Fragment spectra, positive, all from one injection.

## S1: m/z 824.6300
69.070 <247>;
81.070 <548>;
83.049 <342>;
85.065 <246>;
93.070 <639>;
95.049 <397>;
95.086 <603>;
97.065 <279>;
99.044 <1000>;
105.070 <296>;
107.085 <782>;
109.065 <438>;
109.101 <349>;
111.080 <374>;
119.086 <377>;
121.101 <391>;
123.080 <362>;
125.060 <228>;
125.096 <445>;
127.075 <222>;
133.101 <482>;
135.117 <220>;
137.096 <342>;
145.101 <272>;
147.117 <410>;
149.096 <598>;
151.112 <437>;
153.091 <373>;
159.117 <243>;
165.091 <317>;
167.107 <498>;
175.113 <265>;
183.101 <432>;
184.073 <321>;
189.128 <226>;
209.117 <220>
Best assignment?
Small ions: 159.117 C12H15+, 151.112 C10H15O+, 147.117 C11H15+, 145.101 C11H13+, 135.117 C10H15+, 119.086 C9H11+, 109.101 C8H13+, 109.065 C7H9O+, 107.085 C8H11+, 105.070 C8H9+, 99.044 C5H7O2+, 95.086 C7H11+, 93.070 C7H9+, 81.070 C6H9+, 69.070 C5H9+. No formula scored well. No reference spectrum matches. RT = 6.9 min

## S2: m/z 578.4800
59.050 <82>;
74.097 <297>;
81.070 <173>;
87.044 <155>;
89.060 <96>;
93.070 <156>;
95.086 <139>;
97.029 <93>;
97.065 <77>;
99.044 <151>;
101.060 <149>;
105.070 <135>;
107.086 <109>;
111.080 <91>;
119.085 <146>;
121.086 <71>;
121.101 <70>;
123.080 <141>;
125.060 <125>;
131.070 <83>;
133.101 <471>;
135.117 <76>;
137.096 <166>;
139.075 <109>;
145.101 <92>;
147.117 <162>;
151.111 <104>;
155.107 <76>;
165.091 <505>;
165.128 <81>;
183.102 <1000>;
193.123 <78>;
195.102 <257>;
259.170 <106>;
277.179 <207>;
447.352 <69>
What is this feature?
Small ions: 155.107 C9H15O2+, 147.117 C11H15+, 145.101 C11H13+, 135.117 C10H15+, 119.085 C9H11+, 107.086 C8H11+, 105.070 C8H9+, 97.029 C5H5O2+, 95.086 C7H11+, 93.070 C7H9+, 89.060 C4H9O2+, 87.044 C4H7O2+, 81.070 C6H9+, 74.097 C4H12N+, 59.050 C3H7O+. Tentative formulas, best first: C35H64NO5+ (score 0.48, explains 100%). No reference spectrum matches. RT = 6.9 min

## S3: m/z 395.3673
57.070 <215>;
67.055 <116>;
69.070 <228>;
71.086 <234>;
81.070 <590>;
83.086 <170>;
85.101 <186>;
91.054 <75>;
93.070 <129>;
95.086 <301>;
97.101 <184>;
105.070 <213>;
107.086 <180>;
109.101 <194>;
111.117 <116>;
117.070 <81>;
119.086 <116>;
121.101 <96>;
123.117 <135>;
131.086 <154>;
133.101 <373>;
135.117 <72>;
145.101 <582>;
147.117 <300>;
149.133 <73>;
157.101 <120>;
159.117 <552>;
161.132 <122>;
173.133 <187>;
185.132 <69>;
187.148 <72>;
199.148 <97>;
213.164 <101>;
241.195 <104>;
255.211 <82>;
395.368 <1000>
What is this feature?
Ion C29H47+, likely [M+H-2H2O]+ of C29H50O2; structure open. Likely class: Steroids and steroid derivatives. (p = 0.86). RT = 6.9 min.
Peak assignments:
- m/z 57.070 C4H9+
- m/z 67.055 C5H7+
- m/z 69.070 C5H9+
- m/z 71.086 C5H11+
- m/z 81.070 C6H9+
- m/z 83.086 C6H11+
- m/z 85.101 C6H13+
- m/z 91.054 C7H7+
- m/z 93.070 C7H9+
- m/z 95.086 C7H11+
- m/z 97.101 C7H13+
- m/z 105.070 C8H9+
- m/z 107.086 C8H11+
- m/z 109.101 C8H13+
- m/z 111.117 C8H15+
- m/z 117.070 C9H9+
- m/z 119.086 C9H11+
- m/z 123.117 C9H15+
- m/z 131.086 C10H11+
- m/z 135.117 C10H15+
- m/z 145.101 C11H13+
- m/z 147.117 C11H15+
- m/z 149.133 C11H17+
- m/z 157.101 C12H13+
- m/z 159.117 C12H15+
- m/z 161.132 C12H17+
- m/z 173.133 C13H17+
- m/z 185.132 C14H17+
- m/z 187.148 C14H19+
- m/z 199.148 C15H19+
- m/z 213.164 C16H21+
- m/z 241.195 C18H25+
- m/z 255.211 C19H27+
- m/z 395.368 C29H47+ (precursor)

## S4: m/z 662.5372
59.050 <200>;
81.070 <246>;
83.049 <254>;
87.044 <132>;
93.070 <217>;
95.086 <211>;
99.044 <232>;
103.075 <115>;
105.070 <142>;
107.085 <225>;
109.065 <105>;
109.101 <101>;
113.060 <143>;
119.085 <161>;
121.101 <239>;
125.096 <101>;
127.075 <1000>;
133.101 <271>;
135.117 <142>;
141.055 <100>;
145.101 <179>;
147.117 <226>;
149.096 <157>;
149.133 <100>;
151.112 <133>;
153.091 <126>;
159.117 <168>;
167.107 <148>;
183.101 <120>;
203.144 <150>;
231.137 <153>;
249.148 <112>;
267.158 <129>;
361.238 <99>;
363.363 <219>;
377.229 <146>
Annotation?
Small ions: 159.117 C12H15+, 151.112 C10H15O+, 149.133 C11H17+, 147.117 C11H15+, 145.101 C11H13+, 135.117 C10H15+, 119.085 C9H11+, 109.101 C8H13+, 109.065 C7H9O+, 107.085 C8H11+, 105.070 C8H9+, 99.044 C5H7O2+, 95.086 C7H11+, 93.070 C7H9+, 87.044 C4H7O2+, 83.049 C5H7O+, 81.070 C6H9+, 59.050 C3H7O+. Tentative formulas, best first: C40H72NO6+ (score 0.43, explains 96%). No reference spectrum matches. RT = 6.9 min

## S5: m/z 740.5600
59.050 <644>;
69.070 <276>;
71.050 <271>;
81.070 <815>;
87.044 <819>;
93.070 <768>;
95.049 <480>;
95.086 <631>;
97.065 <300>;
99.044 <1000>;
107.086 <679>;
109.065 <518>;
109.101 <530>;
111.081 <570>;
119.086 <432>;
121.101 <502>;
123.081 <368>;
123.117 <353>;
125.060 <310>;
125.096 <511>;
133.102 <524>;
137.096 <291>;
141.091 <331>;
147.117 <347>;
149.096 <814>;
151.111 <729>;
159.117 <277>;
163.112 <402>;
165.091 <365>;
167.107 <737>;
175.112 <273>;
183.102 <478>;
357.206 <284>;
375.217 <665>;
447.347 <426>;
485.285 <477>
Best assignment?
Tentative formulas, best first: C42H79NO7P+ (score 0.75, explains 96%); C49H74NO4+ (score 0.20, explains 91%). Top candidate: [M+H]+ of C42H78NO7P. Under C42H79NO7P+: fragments: 447.347 C28H47O4+, 357.206 C22H29O4+, 183.102 C10H15O3+, 175.112 C12H15O+, 167.107 C10H15O2+, 165.091 C10H13O2+, 163.112 C11H15O+, 159.117 C12H15+, 151.111 C10H15O+, 147.117 C11H15+, 141.091 C8H13O2+, 137.096 C9H13O+, 125.060 C7H9O2+, 123.117 C9H15+, 119.086 C9H11+, 111.081 C7H11O+, 109.101 C8H13+, 109.065 C7H9O+, 107.086 C8H11+, 99.044 C5H7O2+, 97.065 C6H9O+, 95.086 C7H11+, 95.049 C6H7O+, 93.070 C7H9+, 87.044 C4H7O2+, 81.070 C6H9+, 71.050 C4H7O+, 69.070 C5H9+, 59.050 C3H7O+. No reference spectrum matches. RT = 6.9 min

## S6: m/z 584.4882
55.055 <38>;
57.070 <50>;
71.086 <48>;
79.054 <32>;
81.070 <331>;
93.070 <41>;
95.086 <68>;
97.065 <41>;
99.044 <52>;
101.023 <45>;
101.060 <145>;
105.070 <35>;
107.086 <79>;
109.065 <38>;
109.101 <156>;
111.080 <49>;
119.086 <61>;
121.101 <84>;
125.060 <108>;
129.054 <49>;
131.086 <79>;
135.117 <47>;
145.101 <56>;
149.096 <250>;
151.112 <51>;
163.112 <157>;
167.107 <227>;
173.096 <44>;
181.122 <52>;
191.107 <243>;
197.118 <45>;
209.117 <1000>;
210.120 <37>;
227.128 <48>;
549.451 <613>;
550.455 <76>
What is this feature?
Mass differences fit H2O + NH3 to 549.451. Tentative formulas, best first: C34H66NO6+ (score 0.85, explains 97%). Top candidate: [M+NH4]+ of C34H62O6. Under C34H66NO6+: fragments: 549.451 C34H61O5+, 227.128 C12H19O4+, 209.117 C12H17O3+, 197.118 C11H17O3+, 191.107 C12H15O2+, 181.122 C11H17O2+, 173.096 C12H13O+, 167.107 C10H15O2+, 163.112 C11H15O+, 151.112 C10H15O+, 145.101 C11H13+, 135.117 C10H15+, 131.086 C10H11+, 129.054 C6H9O3+, 125.060 C7H9O2+, 119.086 C9H11+, 111.080 C7H11O+, 109.101 C8H13+, 107.086 C8H11+, 101.060 C5H9O2+, 101.023 C4H5O3+, 99.044 C5H7O2+, 97.065 C6H9O+, 95.086 C7H11+, 93.070 C7H9+, 81.070 C6H9+, 71.086 C5H11+, 57.070 C4H9+. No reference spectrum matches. RT = 6.9 min

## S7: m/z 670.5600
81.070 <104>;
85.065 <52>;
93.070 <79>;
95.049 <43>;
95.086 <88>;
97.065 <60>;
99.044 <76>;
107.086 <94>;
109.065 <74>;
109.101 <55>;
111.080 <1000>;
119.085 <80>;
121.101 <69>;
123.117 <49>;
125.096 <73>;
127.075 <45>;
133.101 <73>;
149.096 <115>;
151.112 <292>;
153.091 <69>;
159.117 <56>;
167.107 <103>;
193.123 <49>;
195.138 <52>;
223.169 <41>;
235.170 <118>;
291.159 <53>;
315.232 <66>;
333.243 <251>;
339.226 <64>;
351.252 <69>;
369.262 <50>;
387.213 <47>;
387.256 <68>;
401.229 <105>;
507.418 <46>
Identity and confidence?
Tentative composition C39H76NO7+. (p = 0.63). RT = 6.9 min.
Peak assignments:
- m/z 81.070 C6H9+
- m/z 85.065 C5H9O+
- m/z 93.070 C7H9+
- m/z 95.049 C6H7O+
- m/z 95.086 C7H11+
- m/z 97.065 C6H9O+
- m/z 99.044 C5H7O2+
- m/z 107.086 C8H11+
- m/z 109.065 C7H9O+
- m/z 109.101 C8H13+
- m/z 111.080 C7H11O+
- m/z 119.085 C9H11+
- m/z 123.117 C9H15+
- m/z 127.075 C7H11O2+
- m/z 151.112 C10H15O+
- m/z 153.091 C9H13O2+
- m/z 159.117 C12H15+
- m/z 167.107 C10H15O2+
- m/z 193.123 C12H17O2+
- m/z 195.138 C12H19O2+
- m/z 223.169 C14H23O2+
- m/z 235.170 C15H23O2+
- m/z 291.159 C17H23O4+
- m/z 315.232 C21H31O2+
- m/z 333.243 C21H33O3+
- m/z 351.252 C21H35O4+
- m/z 369.262 C21H37O5+

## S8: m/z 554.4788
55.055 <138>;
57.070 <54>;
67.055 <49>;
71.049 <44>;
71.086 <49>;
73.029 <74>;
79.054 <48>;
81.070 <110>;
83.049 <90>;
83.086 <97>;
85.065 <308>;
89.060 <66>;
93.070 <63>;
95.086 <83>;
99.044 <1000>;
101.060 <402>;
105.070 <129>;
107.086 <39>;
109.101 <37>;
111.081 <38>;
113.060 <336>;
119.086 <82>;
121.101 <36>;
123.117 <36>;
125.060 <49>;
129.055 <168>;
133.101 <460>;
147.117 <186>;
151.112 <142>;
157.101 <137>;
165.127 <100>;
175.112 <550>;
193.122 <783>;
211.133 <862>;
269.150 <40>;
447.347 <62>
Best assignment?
Tentative composition C33H64NO5+. Likely class: Carboxylic acids and derivatives. A better scan would help confirm this. (p = 0.85). RT = 6.9 min.
Peak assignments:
- m/z 55.055 C4H7+
- m/z 57.070 C4H9+
- m/z 67.055 C5H7+
- m/z 71.049 C4H7O+
- m/z 71.086 C5H11+
- m/z 73.029 C3H5O2+
- m/z 79.054 C6H7+
- m/z 81.070 C6H9+
- m/z 83.049 C5H7O+
- m/z 83.086 C6H11+
- m/z 85.065 C5H9O+
- m/z 93.070 C7H9+
- m/z 95.086 C7H11+
- m/z 99.044 C5H7O2+
- m/z 101.060 C5H9O2+
- m/z 105.070 C8H9+
- m/z 113.060 C6H9O2+
- m/z 119.086 C9H11+
- m/z 125.060 C7H9O2+
- m/z 129.055 C6H9O3+
- m/z 147.117 C11H15+
- m/z 151.112 C10H15O+
- m/z 157.101 C12H13+
- m/z 165.127 C11H17O+
- m/z 175.112 C12H15O+
- m/z 193.122 C12H17O2+
- m/z 211.133 C12H19O3+

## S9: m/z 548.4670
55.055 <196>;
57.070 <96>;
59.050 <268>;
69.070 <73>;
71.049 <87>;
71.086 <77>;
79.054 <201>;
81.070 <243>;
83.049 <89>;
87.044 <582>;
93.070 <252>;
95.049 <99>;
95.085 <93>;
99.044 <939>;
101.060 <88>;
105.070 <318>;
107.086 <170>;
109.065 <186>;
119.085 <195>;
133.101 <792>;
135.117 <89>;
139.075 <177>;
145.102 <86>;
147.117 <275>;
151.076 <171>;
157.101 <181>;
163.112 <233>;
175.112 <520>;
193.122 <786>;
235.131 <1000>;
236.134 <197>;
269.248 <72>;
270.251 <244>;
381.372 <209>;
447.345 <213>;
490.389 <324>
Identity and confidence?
Small ions: 157.101 C12H13+, 147.117 C11H15+, 145.102 C11H13+, 135.117 C10H15+, 119.085 C9H11+, 107.086 C8H11+, 105.070 C8H9+, 95.085 C7H11+, 93.070 C7H9+, 87.044 C4H7O2+, 81.070 C6H9+, 79.054 C6H7+, 71.086 C5H11+, 71.049 C4H7O+, 69.070 C5H9+, 59.050 C3H7O+, 57.070 C4H9+, 55.055 C4H7+. No formula scored well. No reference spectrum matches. RT = 6.9 min

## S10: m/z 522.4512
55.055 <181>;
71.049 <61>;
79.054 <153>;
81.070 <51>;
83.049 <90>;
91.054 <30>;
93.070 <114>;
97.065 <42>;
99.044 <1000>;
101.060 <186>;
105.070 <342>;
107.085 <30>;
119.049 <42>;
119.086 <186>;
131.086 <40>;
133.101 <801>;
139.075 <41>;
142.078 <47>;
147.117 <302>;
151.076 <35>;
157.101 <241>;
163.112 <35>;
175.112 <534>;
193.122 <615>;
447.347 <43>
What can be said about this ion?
Tentative formulas, best first: C32H60NO4+ (score 0.89, explains 98%). Under C32H60NO4+: fragments: 193.122 C12H17O2+, 175.112 C12H15O+, 157.101 C12H13+, 147.117 C11H15+, 139.075 C8H11O2+, 119.086 C9H11+, 119.049 C8H7O+, 105.070 C8H9+, 101.060 C5H9O2+, 99.044 C5H7O2+, 97.065 C6H9O+, 93.070 C7H9+, 83.049 C5H7O+, 81.070 C6H9+, 79.054 C6H7+, 71.049 C4H7O+, 55.055 C4H7+. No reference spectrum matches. RT = 6.9 min

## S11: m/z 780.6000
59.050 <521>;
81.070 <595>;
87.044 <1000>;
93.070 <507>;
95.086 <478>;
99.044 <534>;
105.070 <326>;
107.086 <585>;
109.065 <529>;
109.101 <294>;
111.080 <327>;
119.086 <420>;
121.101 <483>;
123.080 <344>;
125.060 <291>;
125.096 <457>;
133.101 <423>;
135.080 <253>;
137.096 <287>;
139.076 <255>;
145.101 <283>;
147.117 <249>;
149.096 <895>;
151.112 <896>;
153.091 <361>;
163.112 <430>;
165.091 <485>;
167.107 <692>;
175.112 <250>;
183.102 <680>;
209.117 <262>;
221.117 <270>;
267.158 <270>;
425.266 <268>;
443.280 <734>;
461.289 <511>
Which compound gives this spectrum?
Small ions: 147.117 C11H15+, 145.101 C11H13+, 119.086 C9H11+, 109.101 C8H13+, 107.086 C8H11+, 105.070 C8H9+, 95.086 C7H11+, 93.070 C7H9+, 87.044 C4H7O2+, 81.070 C6H9+, 59.050 C3H7O+. No formula scored well. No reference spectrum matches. RT = 6.9 min

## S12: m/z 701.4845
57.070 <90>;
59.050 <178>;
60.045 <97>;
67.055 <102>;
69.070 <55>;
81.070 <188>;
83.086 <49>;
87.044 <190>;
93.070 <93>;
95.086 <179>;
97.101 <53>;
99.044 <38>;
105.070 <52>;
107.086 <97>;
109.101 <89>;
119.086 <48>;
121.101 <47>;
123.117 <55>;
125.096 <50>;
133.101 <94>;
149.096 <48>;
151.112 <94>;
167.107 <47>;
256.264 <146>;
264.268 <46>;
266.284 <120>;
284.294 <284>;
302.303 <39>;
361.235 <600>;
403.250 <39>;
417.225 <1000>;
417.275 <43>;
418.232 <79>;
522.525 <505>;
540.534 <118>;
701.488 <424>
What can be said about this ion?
Small ions: 151.112 C10H15O+, 123.117 C9H15+, 109.101 C8H13+, 107.086 C8H11+, 105.070 C8H9+, 97.101 C7H13+, 95.086 C7H11+, 93.070 C7H9+, 87.044 C4H7O2+, 81.070 C6H9+, 69.070 C5H9+, 67.055 C5H7+, 60.045 C2H6NO+, 59.050 C3H7O+, 57.070 C4H9+. Tentative formulas, best first: C37H70N2O8P+ (score 0.09, explains 100%). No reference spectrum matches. RT = 6.9 min

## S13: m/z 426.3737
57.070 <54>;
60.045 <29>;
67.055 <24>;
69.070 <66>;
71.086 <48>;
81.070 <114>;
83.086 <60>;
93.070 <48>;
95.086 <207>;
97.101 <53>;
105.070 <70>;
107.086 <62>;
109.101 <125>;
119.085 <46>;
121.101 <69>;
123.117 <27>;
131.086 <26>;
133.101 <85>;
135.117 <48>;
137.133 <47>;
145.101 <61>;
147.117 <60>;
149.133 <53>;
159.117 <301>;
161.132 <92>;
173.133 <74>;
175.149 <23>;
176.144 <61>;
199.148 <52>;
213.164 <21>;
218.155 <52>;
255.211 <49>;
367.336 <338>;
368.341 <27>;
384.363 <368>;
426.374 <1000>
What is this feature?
Tentative composition C29H48NO+. Likely class: Steroids and steroid derivatives. (p = 0.76). RT = 6.9 min.
Ranked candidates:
- CC(=O)NC1CCC2(C)C(=CC=C3C2CCC2(C)C3CCC2C(C)CCCC(C)C)C1 as [M+H]+ 0.07
- CC(=O)NC1CC2C3CCC(C(C)CCCC(C)C)C3(C)CCC2C2(C)CCC(O)CC12O as [M+H-2H2O]+ 0.04
- none of these 0.89
Peak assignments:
- m/z 57.070 C4H9+
- m/z 60.045 C2H6NO+
- m/z 67.055 C5H7+
- m/z 69.070 C5H9+
- m/z 71.086 C5H11+
- m/z 81.070 C6H9+
- m/z 83.086 C6H11+
- m/z 93.070 C7H9+
- m/z 95.086 C7H11+
- m/z 97.101 C7H13+
- m/z 105.070 C8H9+
- m/z 107.086 C8H11+
- m/z 109.101 C8H13+
- m/z 119.085 C9H11+
- m/z 123.117 C9H15+
- m/z 131.086 C10H11+
- m/z 135.117 C10H15+
- m/z 137.133 C10H17+
- m/z 145.101 C11H13+
- m/z 147.117 C11H15+
- m/z 149.133 C11H17+
- m/z 159.117 C12H15+
- m/z 161.132 C12H17+
- m/z 173.133 C13H17+
- m/z 175.149 C13H19+
- m/z 176.144 C12H18N+
- m/z 199.148 C15H19+
- m/z 213.164 C16H21+
- m/z 218.155 C14H20NO+
- m/z 255.211 C19H27+
- m/z 367.336 C27H43+
- m/z 384.363 C27H46N+
- m/z 426.374 C29H48NO+ (precursor)

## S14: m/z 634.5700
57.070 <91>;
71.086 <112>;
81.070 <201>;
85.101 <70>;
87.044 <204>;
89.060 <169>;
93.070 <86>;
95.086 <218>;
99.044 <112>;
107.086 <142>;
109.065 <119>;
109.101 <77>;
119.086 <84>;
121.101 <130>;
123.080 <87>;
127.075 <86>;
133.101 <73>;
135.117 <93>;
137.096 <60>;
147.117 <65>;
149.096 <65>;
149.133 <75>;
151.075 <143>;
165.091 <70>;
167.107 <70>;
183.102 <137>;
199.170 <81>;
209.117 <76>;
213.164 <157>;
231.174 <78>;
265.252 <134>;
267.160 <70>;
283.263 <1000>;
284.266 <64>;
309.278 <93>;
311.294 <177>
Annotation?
Small ions: 149.133 C11H17+, 147.117 C11H15+, 137.096 C9H13O+, 135.117 C10H15+, 119.086 C9H11+, 109.101 C8H13+, 107.086 C8H11+, 95.086 C7H11+, 93.070 C7H9+, 89.060 C4H9O2+, 87.044 C4H7O2+, 85.101 C6H13+, 81.070 C6H9+, 71.086 C5H11+, 57.070 C4H9+. No formula scored well. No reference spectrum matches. RT = 6.9 min

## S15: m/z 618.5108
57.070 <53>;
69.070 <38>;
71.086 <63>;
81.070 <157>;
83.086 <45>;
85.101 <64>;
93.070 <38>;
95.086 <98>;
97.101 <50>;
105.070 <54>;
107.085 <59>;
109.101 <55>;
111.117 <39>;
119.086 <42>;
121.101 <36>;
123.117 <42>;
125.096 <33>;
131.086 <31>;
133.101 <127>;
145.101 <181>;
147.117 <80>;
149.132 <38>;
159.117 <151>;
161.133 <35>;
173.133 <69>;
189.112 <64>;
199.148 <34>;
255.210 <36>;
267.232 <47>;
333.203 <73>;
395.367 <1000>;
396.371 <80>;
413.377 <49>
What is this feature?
Ion C38H68NO5+, likely [M+NH4]+ of C38H64O5; structure open. (p = 0.78). RT = 6.9 min.
Peak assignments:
- m/z 57.070 C4H9+
- m/z 71.086 C5H11+
- m/z 81.070 C6H9+
- m/z 83.086 C6H11+
- m/z 85.101 C6H13+
- m/z 95.086 C7H11+
- m/z 97.101 C7H13+
- m/z 105.070 C8H9+
- m/z 107.085 C8H11+
- m/z 109.101 C8H13+
- m/z 119.086 C9H11+
- m/z 123.117 C9H15+
- m/z 145.101 C11H13+
- m/z 147.117 C11H15+
- m/z 159.117 C12H15+
- m/z 173.133 C13H17+
- m/z 189.112 C9H17O4+
- m/z 267.232 C17H31O2+
- m/z 395.367 C29H47+
- m/z 413.377 C29H49O+

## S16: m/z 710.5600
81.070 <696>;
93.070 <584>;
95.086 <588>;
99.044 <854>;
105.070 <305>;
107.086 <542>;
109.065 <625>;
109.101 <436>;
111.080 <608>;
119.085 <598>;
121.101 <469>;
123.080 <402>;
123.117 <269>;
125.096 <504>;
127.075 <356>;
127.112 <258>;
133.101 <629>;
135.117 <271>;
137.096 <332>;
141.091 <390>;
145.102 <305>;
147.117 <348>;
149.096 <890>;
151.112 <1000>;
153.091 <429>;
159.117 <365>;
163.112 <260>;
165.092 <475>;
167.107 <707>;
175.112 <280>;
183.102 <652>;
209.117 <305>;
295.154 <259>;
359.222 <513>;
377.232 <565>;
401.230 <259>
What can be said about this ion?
Small ions: 165.092 C10H13O2+, 159.117 C12H15+, 147.117 C11H15+, 145.102 C11H13+, 141.091 C8H13O2+, 135.117 C10H15+, 123.117 C9H15+, 119.085 C9H11+, 109.101 C8H13+, 107.086 C8H11+, 105.070 C8H9+, 95.086 C7H11+, 93.070 C7H9+, 81.070 C6H9+. Tentative formulas, best first: C41H76NO8+ (score 0.22, explains 100%). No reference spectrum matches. RT = 6.9 min

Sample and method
Organism or sample type: Homo sapiens
MS platform: Q Exactive
Study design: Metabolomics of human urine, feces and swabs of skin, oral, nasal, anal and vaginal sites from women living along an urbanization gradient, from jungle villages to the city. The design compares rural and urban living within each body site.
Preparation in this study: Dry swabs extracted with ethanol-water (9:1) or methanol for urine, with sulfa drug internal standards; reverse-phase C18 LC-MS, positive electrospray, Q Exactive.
Sample: method: C18 positive ESI, Q Exactive; material: oral cavity; clinical group: healthy; extract: ethanol-water (9:1)
Project: Amerindians UrbanizationGradient
Keywords: feces, urine, skin, urban
Repository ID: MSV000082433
